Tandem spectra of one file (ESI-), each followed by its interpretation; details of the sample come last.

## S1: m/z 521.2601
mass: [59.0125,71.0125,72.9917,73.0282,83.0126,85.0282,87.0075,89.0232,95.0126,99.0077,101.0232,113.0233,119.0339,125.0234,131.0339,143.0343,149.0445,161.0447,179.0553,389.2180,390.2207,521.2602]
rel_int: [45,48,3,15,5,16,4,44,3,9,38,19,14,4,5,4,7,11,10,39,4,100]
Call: Tentative composition C24H41O12-. The call may need more than this one scan. CE 27.5.

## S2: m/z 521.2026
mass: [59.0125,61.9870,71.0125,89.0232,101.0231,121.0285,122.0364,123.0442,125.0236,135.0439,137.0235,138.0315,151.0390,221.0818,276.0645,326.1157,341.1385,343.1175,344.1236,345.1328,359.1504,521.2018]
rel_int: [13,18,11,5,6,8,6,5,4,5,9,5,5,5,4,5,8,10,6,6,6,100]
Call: The ion is C26H33O11-. CE 27.5.

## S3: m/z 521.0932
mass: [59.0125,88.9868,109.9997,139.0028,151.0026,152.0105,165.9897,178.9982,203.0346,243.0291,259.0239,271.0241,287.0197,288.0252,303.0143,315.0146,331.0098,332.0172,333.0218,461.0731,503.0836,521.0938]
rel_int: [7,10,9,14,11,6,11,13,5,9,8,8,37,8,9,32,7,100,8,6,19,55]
ann: [null,null,null,null,null,null,null,null,"C11H7O4-","C13H7O5-",null,null,null,null,null,null,null,"C15H8O9-•",null,"C21H17O12- (loss of C2H4O2)","C23H19O13- (loss of H2O)","C23H21O14- precursor"]
Call: Ion C23H21O14-, likely [M-H]- of C23H22O14; structure open. Class: Flavonoids. CE 27.5.

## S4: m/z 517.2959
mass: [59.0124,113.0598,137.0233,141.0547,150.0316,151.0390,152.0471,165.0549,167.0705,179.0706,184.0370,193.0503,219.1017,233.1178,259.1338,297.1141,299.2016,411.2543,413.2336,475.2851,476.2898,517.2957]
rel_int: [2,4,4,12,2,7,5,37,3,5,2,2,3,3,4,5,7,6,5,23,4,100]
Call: Mass differences fit C2H2O to 475.2851. By mass alone: 152.0471 C6H6N3O2-. Formula candidates: C27H42N4O4P- (96% of fragment height). CE 27.5.

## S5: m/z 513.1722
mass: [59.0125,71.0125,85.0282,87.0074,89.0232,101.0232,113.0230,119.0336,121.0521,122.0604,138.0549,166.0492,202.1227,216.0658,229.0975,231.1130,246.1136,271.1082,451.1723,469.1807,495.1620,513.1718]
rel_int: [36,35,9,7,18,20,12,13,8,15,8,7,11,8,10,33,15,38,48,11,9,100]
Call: Mass differences fit H2O to 495.1620. By mass alone: 121.0521 C5H5N4-. CE 27.5.

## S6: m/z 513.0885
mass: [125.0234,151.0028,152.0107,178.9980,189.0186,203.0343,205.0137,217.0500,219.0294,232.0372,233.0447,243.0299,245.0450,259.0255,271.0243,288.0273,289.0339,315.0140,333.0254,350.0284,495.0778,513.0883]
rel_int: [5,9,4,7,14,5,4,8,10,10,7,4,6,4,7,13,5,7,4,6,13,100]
ann: [null,null,"C7H4O4-•",null,null,"C11H7O4-",null,"C12H9O4-","C11H7O5-","C12H8O5-•","C12H9O5-","C13H7O5-","C13H9O5-","C13H7O6-",null,"C14H8O7-•",null,null,"C15H9O9-","C15H10O10-•","C21H19O14- (loss of H2O)","C21H21O15- precursor"]
Call: Tentative composition C21H21O15-. CE 27.5.

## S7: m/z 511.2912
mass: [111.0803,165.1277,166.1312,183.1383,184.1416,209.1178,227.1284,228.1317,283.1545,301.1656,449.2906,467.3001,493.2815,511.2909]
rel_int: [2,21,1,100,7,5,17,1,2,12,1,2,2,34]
ann: [null,"C11H17O-",null,"C11H19O2-",null,"C12H17O3-","C12H19O4-",null,null,"C15H25O6-",null,null,null,"C27H43O9- precursor"]
Call: Tentative composition C27H43O9-. CE 27.5.

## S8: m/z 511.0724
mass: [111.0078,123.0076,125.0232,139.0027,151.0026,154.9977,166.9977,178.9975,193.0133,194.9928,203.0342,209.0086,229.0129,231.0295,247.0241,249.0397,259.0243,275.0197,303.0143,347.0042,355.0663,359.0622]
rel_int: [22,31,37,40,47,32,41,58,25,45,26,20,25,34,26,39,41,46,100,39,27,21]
ann: [null,null,null,null,null,null,null,null,null,null,"C11H7O4-","C9H5O6-",null,"C12H7O5-","C12H7O6-","C12H9O6-","C13H7O6-","C13H7O7-",null,null,"C15H15O10-","C14H15O11-"]
Call: Tentative composition C21H19O15-. CE 27.5.

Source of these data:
Species named by the depositors: Morella rubra
Mass spectrometer: Q Exactive
Dataset: Reference metabolome of Morella rubra, several tissues, redundant spectra removed
